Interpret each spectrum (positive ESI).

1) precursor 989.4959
85.0290 (0.067) [C4H5O2+] 127.0391 (0.066) [C6H7O3+] 141.0183 (0.138) [C6H5O4+] 145.0494 (0.064) [C6H9O4+] 159.0287 (0.045) [C6H7O5+] 163.0601 (0.053) [C6H11O5+] 215.1449 (0.052) 417.3146 (0.145) [C30H41O+] 435.2683 (0.046) [C32H35O+] 435.3257 (0.731) [C30H43O2+] 435.3853 (0.046) [C28H51O3+] 453.3363 (1.000) [C30H45O3+] 471.3474 (0.408) [C30H47O4+] 809.4231 (0.142)
Interpretation: Ion C48H77O21+, likely [M+H]+ of C48H76O21; structure open. Eluted at 285 s.

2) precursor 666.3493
70.0658 (0.487) [C4H8N+] 136.0757 (0.127) [C8H10NO+] 233.1284 (0.763) [C13H17N2O2+] 248.1284 (0.162) [C14H18NO3+] 261.1233 (0.575) [C14H17N2O3+] 293.1494 (0.198) [C15H21N2O4+] 389.2072 (0.226) [C21H29N2O5+] 411.1913 (0.163) [C23H27N2O5+] 508.2440 (0.305) [C28H34N3O6+ (loss of C7H14N2O2)] 535.2549 (0.114) [C29H35N4O6+ (loss of C6H13NO2)] 553.2657 (0.850) [C29H37N4O7+ (loss of C6H11NO)] 581.2604 (1.000) [C30H37N4O8+ (loss of C5H11N)] 649.3222 (0.269) [C35H45N4O8+ (loss of NH3)] 666.3499 (0.198) [precursor]
Interpretation: Best ion formula, uncertain: C35H48N5O8+. Eluted at 290 s.

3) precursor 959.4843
85.0289 (0.048) [C4H5O2+] 141.0182 (0.121) [C6H5O4+] 145.0496 (0.042) [C6H9O4+] 163.0599 (0.080) [C6H11O5+] 215.1433 (0.032) 407.3307 (0.046) [C29H43O+] 417.3141 (0.068) [C30H41O+] 435.3253 (0.598) [C30H43O2+] 453.3360 (1.000) [C30H45O3+] 471.3467 (0.795) [C30H47O4+] 489.3568 (0.034) 611.3565 (0.039) 629.3688 (0.061) [C36H53O9+] 809.4300 (0.042) [C42H65O15+ (loss of C5H10O5)]
Interpretation: Ion C47H75O20+, likely [M+H]+ of C47H74O20; structure open. Eluted at 290 s.

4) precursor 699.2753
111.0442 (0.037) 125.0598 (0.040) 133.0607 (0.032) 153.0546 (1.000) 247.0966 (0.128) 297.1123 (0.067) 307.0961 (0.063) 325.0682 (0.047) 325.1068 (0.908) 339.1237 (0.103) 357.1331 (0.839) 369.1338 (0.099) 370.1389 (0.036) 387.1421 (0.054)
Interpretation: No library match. Formula candidates: C35H43N2O13+ (98% of fragment height). Eluted at 290 s.

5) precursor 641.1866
85.0289 (0.061) [C4H5O2+] 161.0597 (0.027) 193.0858 (0.029) 241.0497 (0.036) 269.0444 (0.273) [C15H9O5+] 271.0604 (0.068) [C15H11O5+] 336.0066 (0.026) 336.0404 (0.027) 405.0613 (0.031) 449.1273 (0.027) 461.1234 (0.360) [C26H21O8+ (loss of C6H12O6)] 465.0823 (0.061) [C24H17O10+ (loss of C8H16O4)] 479.1340 (1.000) [C26H23O9+ (loss of C6H10O5)] 549.5242 (0.025)
Interpretation: Ion C32H33O14+, likely [M+H]+ of C32H32O14; structure open. Eluted at 301 s.

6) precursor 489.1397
71.0499 (0.058) [C4H7O+] 111.0444 (0.111) [C6H7O2+] 113.0600 (0.050) [C6H9O2+] 117.0548 (0.032) 129.0547 (0.175) [C6H9O3+] 171.0654 (0.043) [C8H11O4+] 189.0760 (0.072) [C8H13O5+] 301.0706 (1.000) [C16H13O6+ (loss of C8H12O5)]
Interpretation: Ion C24H25O11+, likely [M+H]+ of C24H24O11; structure open. Class: Flavonoids. Eluted at 303 s.
Chance of each structure for C24H24O11 [M+H]+: 14% COc1ccc(-c2oc3cc(OC4OC(C)C(OC(C)=O)C(O)C4O)cc(O)c3c(=O)c2O)cc1 | 86% not listed

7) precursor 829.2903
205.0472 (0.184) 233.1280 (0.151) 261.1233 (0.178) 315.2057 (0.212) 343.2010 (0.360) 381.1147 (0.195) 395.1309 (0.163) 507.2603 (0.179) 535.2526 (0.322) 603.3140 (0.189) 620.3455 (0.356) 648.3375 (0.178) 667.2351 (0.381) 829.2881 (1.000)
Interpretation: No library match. Formula: undetermined. Neutral losses: C6H10O5 to 667.2351. Eluted at 305 s.

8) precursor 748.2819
97.0288 (1.000) [C5H5O2+] 106.0293 (0.030) 124.0396 (0.037) 153.0549 (0.024) 220.0603 (0.750) [C11H10NO4+] 238.0709 (0.128) [C11H12NO5+] 254.0659 (0.027) 256.0827 (0.033) 357.1349 (0.024) 400.1235 (0.424) [C17H22NO10+]
Interpretation: Best ion formula, uncertain: C36H46NO16+. This ion alone may not settle the call. Eluted at 307 s.

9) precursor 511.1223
98.9879 (0.051) 236.7895 (0.051) 253.9038 (0.057) 322.0444 (0.148) [C16H11NaO6+•] 323.0523 (1.000) [C16H12NaO6+ (loss of C8H12O5)] 335.9893 (0.097) 336.0229 (0.092) 511.1201 (0.502) [precursor]
Interpretation: Best ion formula, uncertain: C24H24NaO11+. This ion alone may not settle the call. Eluted at 307 s.

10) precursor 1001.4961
85.0289 (0.090) [C4H5O2+] 115.0393 (0.060) [C5H7O3+] 141.0181 (0.066) [C6H5O4+] 201.1636 (0.080) [C15H21+] 205.0704 (0.069) [C8H13O6+] 215.1425 (0.139) [C15H19O+] 229.1588 (0.071) [C16H21O+] 405.3155 (0.098) [C29H41O+] 417.3164 (0.152) [C30H41O+] 435.3253 (0.467) [C30H43O2+] 453.3364 (0.410) [C30H45O3+] 471.3460 (0.103) [C30H47O4+] 761.4088 (0.404) [C41H61O13+] 779.4208 (1.000) [C41H63O14+]
Interpretation: Best ion formula, uncertain: C49H77O21+. Eluted at 311 s.

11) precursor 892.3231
83.0495 (0.055) [C5H7O+] 97.0288 (1.000) [C5H5O2+] 124.0391 (0.088) [C6H6NO2+] 127.0394 (0.067) [C6H7O3+] 145.0494 (0.049) [C6H9O4+] 220.0603 (0.859) [C11H10NO4+] 238.0708 (0.337) [C11H12NO5+] 254.0656 (0.077) [C11H12NO6+] 256.0809 (0.062) [C11H14NO6+] 382.1124 (0.071) 400.1233 (0.178) 482.1669 (0.072) [C22H28NO11+] 526.1550 (0.069) 544.1658 (0.719)
Interpretation: Best ion formula, uncertain: C40H55NNaO20+. This ion alone may not settle the call. Eluted at 315 s.

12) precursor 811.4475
109.1013 (0.184) [C8H13+] 141.0183 (0.334) [C6H5O4+] 163.0604 (0.163) [C6H11O5+] 173.1325 (0.168) [C13H17+] 187.1484 (0.143) [C14H19+] 189.1636 (0.158) [C14H21+] 199.1482 (0.166) [C15H19+] 213.1641 (0.146) [C16H21+] 217.1588 (0.310) [C15H21O+] 231.1743 (0.265) [C16H23O+] 407.3309 (0.235) [C29H43O+] 419.3305 (0.520) [C30H43O+] 437.3418 (1.000) [C30H45O2+] 455.3514 (0.336) [C30H47O3+]
Interpretation: Ion C42H67O15+, likely [M+H]+ of C42H66O15; structure open. Eluted at 316 s.
Chance of each structure for C42H66O15 [M+H]+: 12% Azukisaponin III, CC1(C(=O)O)CCC2(C)CCC3(C)C(=CCC4C5(C)CCC(OC6OC(C(=O)O)C(O)C(O)C6OC6OC(CO)C(O)C(O)C6O)C(C)(CO)C5CCC43C)C2C1 | 88% not listed

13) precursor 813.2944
82.9084 (0.081) 114.9618 (0.056) 145.0634 (0.067) [C8H10NaO+] 189.0521 (0.061) [C9H10NaO3+] 336.0100 (0.098) 336.0448 (0.119) [C13H13NaO9+•] 336.0787 (0.062) [C23H12O3+•] 355.0396 (0.062) 379.1360 (0.148) [C17H24NaO8+] 395.1323 (0.096) 439.1373 (0.117) 440.1455 (0.082) 651.2441 (0.224) 813.2935 (1.000) [precursor]
Interpretation: Ion C39H50NaO17+, likely [M+Na]+ of C39H50O17; structure open. Class: Lignan glycosides. This scan alone may not settle the call. Eluted at 322 s.
Chance of each structure for C39H50O17 [M+Na]+: 8% COc1cc(C2OCC3C(c4cc(OC)c(OC(CO)Cc5cc(OC)c(OC6OC(CO)C(O)C(O)C6O)c(OC)c5)c(OC)c4)OCC23)cc(OC)c1O (in silico) | 5% COc1cc(C2OCC3C(c4cc(OC)c(OC(CO)Cc5ccc(OC)c(OC6OC(CO)C(O)C(O)C6O)c5OC)c(OC)c4)OCC23)cc(OC)c1O (in silico) | 4% COc1cc(C2OCC3C(c4cc(OC)c(OC(C)C(O)c5cc(OC)c(OC6OC(CO)C(O)C(O)C6O)c(OC)c5)c(OC)c4)OCC23)cc(OC)c1O (in silico) | 83% not listed

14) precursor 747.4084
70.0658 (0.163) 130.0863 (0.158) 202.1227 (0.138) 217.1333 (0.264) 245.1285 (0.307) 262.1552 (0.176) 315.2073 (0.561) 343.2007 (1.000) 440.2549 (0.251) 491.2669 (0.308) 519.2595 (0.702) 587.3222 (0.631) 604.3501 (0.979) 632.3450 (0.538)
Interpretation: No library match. Formula: undetermined. Fragments with one fitting formula: 130.0863 C6H12NO2+, 70.0658 C4H8N+. Eluted at 328 s.

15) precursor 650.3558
70.0658 (0.470) [C4H8N+] 217.1335 (0.667) [C13H17N2O+] 245.1283 (0.616) [C14H17N2O2+] 248.1277 (0.116) [C14H18NO3+] 293.1498 (0.195) [C15H21N2O4+] 343.2008 (0.103) 389.2066 (0.230) [C21H29N2O5+] 395.1959 (0.143) [C23H27N2O4+] 492.2493 (0.345) [C28H34N3O5+ (loss of C7H14N2O2)] 519.2596 (0.161) [C29H35N4O5+ (loss of C6H13NO2)] 537.2706 (0.930) [C29H37N4O6+ (loss of C6H11NO)] 565.2655 (1.000) [C30H37N4O7+ (loss of C5H11N)] 633.3280 (0.273) [C35H45N4O7+ (loss of NH3)] 650.3552 (0.217) [precursor]
Interpretation: Ion C35H48N5O7+, likely [M+H]+ of C35H47N5O7; structure open. Eluted at 330 s.

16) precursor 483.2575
52.9682 (0.023) 93.9867 (0.029) 228.7433 (0.033) 243.0474 (0.338) [C8H12NaO7+] 245.0638 (0.288) [C8H14NaO7+] 263.1985 (0.099) [C15H28NaO2+] 264.0653 (0.031) 374.8861 (0.037) 414.2575 (0.032) 483.2565 (1.000) [precursor]
Interpretation: Best ion formula, uncertain: C23H40NaO9+. Eluted at 332 s.

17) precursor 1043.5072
81.0341 (0.133) [C5H5O+] 97.0288 (0.171) [C5H5O2+] 109.0287 (1.000) [C6H5O2+] 127.0389 (0.496) [C6H7O3+] 169.0495 (0.206) [C8H9O4+] 187.0603 (0.398) [C8H11O5+] 215.1434 (0.199) [C15H19O+] 247.0814 (0.150) [C10H15O7+] 417.3140 (0.188) [C30H41O+] 435.3259 (0.564) [C30H43O2+] 453.3363 (0.648) [C30H45O3+] 471.3460 (0.187) [C30H47O4+] 761.4094 (0.428) [C41H61O13+] 779.4188 (0.566) [C41H63O14+]
Interpretation: Ion C51H79O22+, likely [M+H]+ of C51H78O22; structure open. Eluted at 333 s.

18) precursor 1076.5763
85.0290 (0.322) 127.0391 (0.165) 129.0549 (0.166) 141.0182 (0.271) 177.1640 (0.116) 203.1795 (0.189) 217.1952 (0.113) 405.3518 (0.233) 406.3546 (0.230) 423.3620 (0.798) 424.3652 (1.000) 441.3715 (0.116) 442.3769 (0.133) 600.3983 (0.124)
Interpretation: Ion formula C53H87O22+; adduct and structure open. The selected precursor is its M+1 isotope peak. Eluted at 335 s.

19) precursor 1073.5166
85.0289 (0.142) [C4H5O2+] 97.0288 (0.096) [C5H5O2+] 103.0393 (0.127) [C4H7O3+] 109.0287 (0.668) [C6H5O2+] 127.0391 (1.000) [C6H7O3+] 141.0183 (0.110) [C6H5O4+] 169.0495 (0.432) [C8H9O4+] 187.0600 (0.668) [C8H11O5+] 229.0704 (0.216) [C10H13O6+] 247.0811 (0.931) [C10H15O7+] 417.3154 (0.140) [C30H41O+] 435.3256 (0.430) [C30H43O2+] 453.3359 (0.627) [C30H45O3+] 471.3465 (0.234) [C30H47O4+]
Interpretation: Ion C52H81O23+, likely [M+H]+ of C52H80O23; structure open. Class: Prenol lipids. Eluted at 335 s.

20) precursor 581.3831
95.0860 (0.288) [C7H11+] 109.1017 (0.236) [C8H13+] 133.1013 (0.174) [C10H13+] 135.1168 (0.211) [C10H15+] 163.1484 (0.187) [C12H19+] 177.1638 (0.242) [C13H21+] 189.1632 (0.234) [C14H21+] 201.1633 (0.271) [C15H21+] 203.1794 (0.332) [C15H23+] 215.1796 (0.201) [C16H23+] 217.1953 (0.196) [C16H25+] 269.2259 (0.234) [C20H29+] 405.3512 (0.180) [C30H45+ (loss of C6H8O6)] 581.3849 (1.000) [precursor]
Interpretation: Best ion formula, uncertain: C36H53O6+. Eluted at 336 s.

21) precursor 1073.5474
85.0289 (0.295) [C4H5O2+] 109.0288 (0.123) [C6H5O2+] 127.0392 (0.256) [C6H7O3+] 141.0182 (0.184) [C6H5O4+] 177.1639 (0.112) [C13H21+] 187.0593 (0.101) [C8H11O5+] 403.3353 (0.147) [C30H43+] 421.3463 (1.000) [C30H45O+] 435.3247 (0.166) [C30H43O2+] 439.3566 (0.150) [C30H47O2+] 453.3375 (0.176) [C30H45O3+] 553.3867 (0.107) 571.4002 (0.375) 597.3762 (0.134) [C36H53O7+]
Interpretation: Best ion formula, uncertain: C53H85O22+. This ion alone may not settle the call. Eluted at 340 s.

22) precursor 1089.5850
85.0290 (0.166) [C4H5O2+] 95.0860 (0.100) [C7H11+] 129.0548 (0.169) [C6H9O3+] 141.0181 (0.229) [C6H5O4+] 147.0651 (0.093) [C6H11O4+] 203.1791 (0.149) [C15H23+] 336.0721 (0.149) 336.1068 (0.113) [C13H20O10+•] 405.3506 (0.268) [C30H45+] 423.3614 (1.000) [C30H47O+] 441.3712 (0.205) [C30H49O2+] 581.3810 (0.098) 599.4022 (0.143) [C29H59O12+] 746.2789 (0.099)
Interpretation: [M+H]+ of C54H88O22; a weak lead is CC1OC(OC2C(OC3C(OC4CCC5(C)C(CCC6(C)C5CC=C5C7CC(C)(C)CC(OC8OC(C)C(O)C(O)C8O)C7(C)CCC56C)C4(C)CO)OC(C(=O)O)C(O)C3O)OC(CO)C(O)C2O)C(O)C(O)C1O or something close to it. Eluted at 346 s.

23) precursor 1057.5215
97.0290 (0.117) [C5H5O2+] 109.0287 (0.954) [C6H5O2+] 127.0391 (0.598) [C6H7O3+] 141.0186 (0.120) [C6H5O4+] 163.0598 (0.123) [C6H11O5+] 169.0493 (0.302) [C8H9O4+] 187.0602 (0.437) [C8H11O5+] 191.1796 (0.213) [C14H23+] 247.0810 (0.194) [C10H15O7+] 401.3199 (0.106) [C30H41+] 419.3307 (0.771) [C30H43O+] 437.3411 (1.000) [C30H45O2+] 455.3511 (0.175) [C30H47O3+] 793.4375 (0.281) [C42H65O14+]
Interpretation: Ion C52H81O22+, likely [M+H]+ of C52H80O22; structure open. Class: Prenol lipids. Eluted at 346 s.

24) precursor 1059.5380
81.0341 (0.077) [C5H5O+] 85.0289 (0.155) [C4H5O2+] 97.0287 (0.118) [C5H5O2+] 109.0287 (0.612) [C6H5O2+] 127.0391 (0.960) [C6H7O3+] 141.0181 (0.260) [C6H5O4+] 145.0498 (0.100) [C6H9O4+] 163.0598 (0.120) [C6H11O5+] 169.0496 (0.363) [C8H9O4+] 187.0600 (0.683) [C8H11O5+] 229.0706 (0.361) [C10H13O6+] 247.0810 (1.000) [C10H15O7+] 421.3449 (0.200) [C30H45O+] 439.3562 (0.078) [C30H47O2+]
Interpretation: Ion C52H83O22+, likely [M+H]+ of C52H82O22; structure open. Class: Prenol lipids. Eluted at 352 s.

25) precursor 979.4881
72.9357 (0.057) 112.8674 (0.051) 115.9949 (0.048) 253.8538 (0.048) 319.8796 (0.060) 331.0986 (0.054) 336.1064 (0.110) [C13H20O10+•] 445.1325 (0.078) 489.1225 (0.065) 507.1293 (0.381) 715.1198 (0.062) 752.3274 (0.077) [C37H52O16+•] 784.6699 (0.062) 979.4853 (1.000) [precursor]
Interpretation: Best ion formula, uncertain: C48H76NaO19+. Eluted at 353 s.
Chance of each structure for C48H76O19 [M+Na]+: 9% CC1OC(OC2C(OC3CCC4(C)C(CCC5(C)C4CC=C4C6CC(C)(C)CCC6(C(=O)O)CCC45C)C3(C)CO)OC(CO)C(O)C2O)C(O)C(OC2OC(C(=O)O)C(O)C(O)C2O)C1O (in silico) | 9% CC1OC(OC2C(OC3C(OC4CCC5(C)C(CCC6(C)C5CC=C5C7CC(C)(C(=O)O)CC(O)C7(C)CCC56C)C4(C)C)OC(C(=O)O)C(O)C3O)OC(CO)C(O)C2O)C(O)C(O)C1O | 6% CC1OC(OC2C(O)C(CO)OC(OC3C(O)C(OC4CCC5(C)C(CCC6(C)C5CC=C5C7CC(C)(C)CCC7(C(=O)O)CCC56C)C4(C)CO)OC(C(=O)O)C3O)C2O)C(O)C(O)C1O | 4% CC1OC(OC2C(OC3C(OC4CCC5(C)C(CCC6(C)C5C(=O)C=C5C7CC(C)(C)CC(O)C7(C)CCC56C)C4(C)CO)OC(C(=O)O)C(O)C3O)OC(CO)C(O)C2O)C(O)C(O)C1O | 72% not listed

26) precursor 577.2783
81.0704 (0.166) [C6H9+] 95.0860 (0.200) [C7H11+] 109.1012 (0.142) [C8H13+] 121.1010 (0.110) [C9H13+] 123.1172 (0.110) [C9H15+] 135.1168 (0.185) [C10H15+] 149.1328 (0.128) [C11H17+] 155.0103 (1.000) [C3H8O5P+] 163.1485 (0.112) [C12H19+] 243.2122 (0.272) [C18H27+] 261.2212 (0.716) [C18H29O+] 317.0620 (0.164) [C9H18O10P+] 335.2570 (0.734) [C21H35O3+] 336.1122 (0.201)
Interpretation: Best ion formula, uncertain: C27H46O11P+. Eluted at 365 s.

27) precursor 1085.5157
81.0340 (0.146) [C5H5O+] 103.0392 (0.174) [C4H7O3+] 109.0287 (1.000) [C6H5O2+] 127.0391 (0.766) [C6H7O3+] 169.0494 (0.606) [C8H9O4+] 187.0595 (0.151) [C8H11O5+] 215.1432 (0.065) [C15H19O+] 229.0704 (0.466) [C10H13O6+] 289.0915 (0.193) [C12H17O8+] 435.3253 (0.202) [C30H43O2+] 453.3366 (0.240) [C30H45O3+] 471.3475 (0.115) [C30H47O4+] 761.4040 (0.108) 779.4197 (0.114) [C41H63O14+]
Interpretation: Ion C53H81O23+, likely [M+H]+ of C53H80O23; structure open. Eluted at 374 s.

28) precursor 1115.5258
81.0340 (0.186) [C5H5O+] 97.0288 (0.060) [C5H5O2+] 103.0393 (0.268) [C4H7O3+] 109.0286 (1.000) [C6H5O2+] 127.0390 (0.803) [C6H7O3+] 141.0183 (0.086) [C6H5O4+] 169.0494 (0.848) [C8H9O4+] 187.0601 (0.182) [C8H11O5+] 229.0704 (0.641) [C10H13O6+] 289.0917 (0.384) [C12H17O8+] 417.3145 (0.126) [C30H41O+] 435.3252 (0.449) [C30H43O2+] 453.3359 (0.707) [C30H45O3+] 471.3466 (0.325) [C30H47O4+]
Interpretation: Ion C54H83O24+, likely [M+H]+ of C54H82O24; structure open. Class: Prenol lipids. Eluted at 374 s.

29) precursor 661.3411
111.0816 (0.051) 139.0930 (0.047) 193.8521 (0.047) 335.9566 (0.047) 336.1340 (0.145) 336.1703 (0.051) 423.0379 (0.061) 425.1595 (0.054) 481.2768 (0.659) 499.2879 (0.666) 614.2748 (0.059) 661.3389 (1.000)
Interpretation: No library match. Formula: undetermined. Neutral losses: C6H10O5 to 499.2879, C6H12O6 to 481.2768. Eluted at 377 s.

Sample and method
Sample origin: Stylosanthes biflora
Acquired on: Orbitrap Fusion
Study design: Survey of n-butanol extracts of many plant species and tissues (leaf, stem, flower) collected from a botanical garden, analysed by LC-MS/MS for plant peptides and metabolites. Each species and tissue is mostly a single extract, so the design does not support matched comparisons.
Setting: botanical garden, adult live plants
Project: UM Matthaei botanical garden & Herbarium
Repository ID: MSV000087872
